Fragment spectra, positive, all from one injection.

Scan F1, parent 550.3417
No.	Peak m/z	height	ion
1	69.034	12	C4H5O+
2	73.063	17
3	87.043	100	C4H7O2+
4	89.060	34	C4H9O2+
5	113.060	69	C6H9O2+
6	131.070	27	C6H11O3+
7	133.085	19	C6H13O3+
8	157.088	9
9	175.097	15	C8H15O4+
10	177.109	18
11	185.075	6
12	221.133	7	C17H17+
13	247.144	10
14	310.006	6
15	371.114	6
16	468.782	5
17	490.793	7
18	550.339	5	precursor
Interpretation: Best ion formula, uncertain: C23H52NO13+. This scan alone may not settle the call. RT = 9.0 min.
Chance of each structure for C23H48O13 [M+NH4]+: COC(O)COCCOCCOCCOCCOCCOCCOCCOCCOCCOCCO: 0.12; OCCOCCOCCOCC(COCCOCCO)(COCCOCCO)COCCOCCO: 0.03; something else: 0.85

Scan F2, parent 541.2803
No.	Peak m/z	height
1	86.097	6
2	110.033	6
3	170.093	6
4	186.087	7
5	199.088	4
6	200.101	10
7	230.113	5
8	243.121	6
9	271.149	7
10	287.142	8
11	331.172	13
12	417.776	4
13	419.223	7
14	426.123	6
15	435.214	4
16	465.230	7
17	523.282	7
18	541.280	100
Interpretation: No confident match or formula. RT = 9.0 min

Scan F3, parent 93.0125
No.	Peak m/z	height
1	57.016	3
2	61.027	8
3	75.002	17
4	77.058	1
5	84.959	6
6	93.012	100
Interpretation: Mass differences fit H2O to 75.002. RT = 9.0 min

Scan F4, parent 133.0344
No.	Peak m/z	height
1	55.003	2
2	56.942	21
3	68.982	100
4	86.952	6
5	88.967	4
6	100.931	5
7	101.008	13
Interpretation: Probably not a sample metabolite as such: magnesium adduct ion, MgC3H9O4+. RT = 9.0 min

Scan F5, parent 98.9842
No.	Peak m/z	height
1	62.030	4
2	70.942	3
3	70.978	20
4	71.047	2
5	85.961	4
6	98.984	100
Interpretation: Likely inorganic or metal-containing ion. This scan alone may not settle the call. RT = 9.0 min

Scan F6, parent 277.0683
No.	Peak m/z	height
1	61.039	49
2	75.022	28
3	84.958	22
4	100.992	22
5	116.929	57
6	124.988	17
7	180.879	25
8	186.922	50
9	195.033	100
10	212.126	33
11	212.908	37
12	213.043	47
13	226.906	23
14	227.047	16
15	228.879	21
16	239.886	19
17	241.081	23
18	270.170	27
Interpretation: Best ion formula, uncertain: C12H14NaO6+. Another ion of the same compound would help confirm this. Much of the strong signal is not assigned to this ion. RT = 9.0 min

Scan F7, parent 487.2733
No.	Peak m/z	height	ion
1	73.028	84	C3H5O2+
2	89.059	100	C4H9O2+
3	90.062	3
4	117.055	4
5	131.069	7	C6H11O3+
6	133.086	37	C6H13O3+
7	141.015	4
8	161.077	5
9	177.109	12
10	201.117	5
11	205.104	15
12	214.918	3
13	227.178	4
14	282.109	3
15	313.072	3
16	390.871	5
17	469.135	3
18	483.989	3
Interpretation: Best ion formula, uncertain: C21H43O12+. Another ion of the same compound would help confirm this. RT = 9.1 min

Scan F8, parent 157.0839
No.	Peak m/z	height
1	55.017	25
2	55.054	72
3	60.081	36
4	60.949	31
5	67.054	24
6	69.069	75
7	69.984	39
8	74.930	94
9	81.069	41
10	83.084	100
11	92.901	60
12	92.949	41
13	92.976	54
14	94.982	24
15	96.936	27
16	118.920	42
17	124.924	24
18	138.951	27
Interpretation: No confident match or formula. RT = 9.1 min

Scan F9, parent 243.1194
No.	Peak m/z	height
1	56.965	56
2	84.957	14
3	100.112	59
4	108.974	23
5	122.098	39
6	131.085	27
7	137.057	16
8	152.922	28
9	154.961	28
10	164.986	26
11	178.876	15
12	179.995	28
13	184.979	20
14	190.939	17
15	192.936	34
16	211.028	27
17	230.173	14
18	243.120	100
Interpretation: No annotation. RT = 9.2 min

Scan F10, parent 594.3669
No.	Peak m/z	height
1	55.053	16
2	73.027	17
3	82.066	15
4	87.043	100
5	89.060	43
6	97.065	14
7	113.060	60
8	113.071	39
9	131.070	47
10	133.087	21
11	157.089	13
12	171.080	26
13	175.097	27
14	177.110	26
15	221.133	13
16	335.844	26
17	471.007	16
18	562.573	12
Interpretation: Not annotated. RT = 9.3 min

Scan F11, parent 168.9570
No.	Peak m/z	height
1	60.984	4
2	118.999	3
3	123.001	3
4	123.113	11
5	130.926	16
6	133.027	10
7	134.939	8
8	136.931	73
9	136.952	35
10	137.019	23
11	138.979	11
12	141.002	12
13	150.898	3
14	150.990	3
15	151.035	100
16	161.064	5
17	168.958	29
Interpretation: Likely inorganic or metal-containing ion. This scan alone may not settle the call. RT = 9.3 min

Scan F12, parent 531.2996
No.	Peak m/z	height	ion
1	73.028	100	C3H5O2+
2	73.064	14	C4H9O+
3	87.042	4
4	89.060	42	C4H9O2+
5	90.061	3
6	117.055	3
7	131.067	3
8	133.085	62	C6H13O3+
9	151.076	3
10	175.094	4
11	177.111	14	C8H17O4+
12	205.107	8	C9H17O5+
13	264.953	3
14	361.947	4
15	387.712	4
16	405.207	3
17	444.202	6
18	513.170	4
Interpretation: Best ion formula, uncertain: C23H47O13+. RT = 9.4 min.
Chance of each structure for C23H46O13 [M+H]+: O=C(O)CCOCCOCCOCCOCCOCCOCCOCCOCCOCCOCCO: 0.11; O=COCCOCCOCCOCCOCCOCCOCCOCCOCCOCCOCCO (in silico): 0.07; COC(=O)COCCOCCOCCOCCOCCOCCOCCOCCOCCOCCO: 0.06; something else: 0.76

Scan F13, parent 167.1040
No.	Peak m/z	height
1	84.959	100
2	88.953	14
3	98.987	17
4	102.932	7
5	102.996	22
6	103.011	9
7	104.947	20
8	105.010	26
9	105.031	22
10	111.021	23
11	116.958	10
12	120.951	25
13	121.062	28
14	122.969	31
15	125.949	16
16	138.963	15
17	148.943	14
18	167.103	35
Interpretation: Ion formula C8H16NaO2+; adduct and structure open. Another ion of the same compound would help confirm this. Much of the strong signal is not assigned to this ion. RT = 9.5 min

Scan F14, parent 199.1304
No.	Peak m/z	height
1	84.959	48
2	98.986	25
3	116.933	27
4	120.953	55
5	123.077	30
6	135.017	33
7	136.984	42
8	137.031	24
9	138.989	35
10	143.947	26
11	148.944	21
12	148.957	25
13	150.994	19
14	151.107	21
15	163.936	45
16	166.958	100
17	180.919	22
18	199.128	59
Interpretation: No annotation. RT = 9.5 min

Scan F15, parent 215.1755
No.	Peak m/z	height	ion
1	71.087	16
2	82.061	8
3	85.065	5	C5H9O+
4	86.094	7
5	88.112	15	C5H14N+
6	95.015	6
7	100.074	10	C5H10NO+
8	111.041	13
9	120.936	6
10	136.932	24
11	142.925	5
12	150.981	6
13	164.929	5
14	170.153	100	C10H20NO+ loss of CH3NO
15	170.927	6
16	187.945	5
17	196.903	5
18	198.148	88	C11H20NO2+ loss of NH3
Interpretation: Best ion formula, uncertain: C11H23N2O2+. This scan alone may not settle the call. RT = 9.5 min

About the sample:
Instrument: 6545 Q-TOF LC/MS
Run type: pooled QC
Project: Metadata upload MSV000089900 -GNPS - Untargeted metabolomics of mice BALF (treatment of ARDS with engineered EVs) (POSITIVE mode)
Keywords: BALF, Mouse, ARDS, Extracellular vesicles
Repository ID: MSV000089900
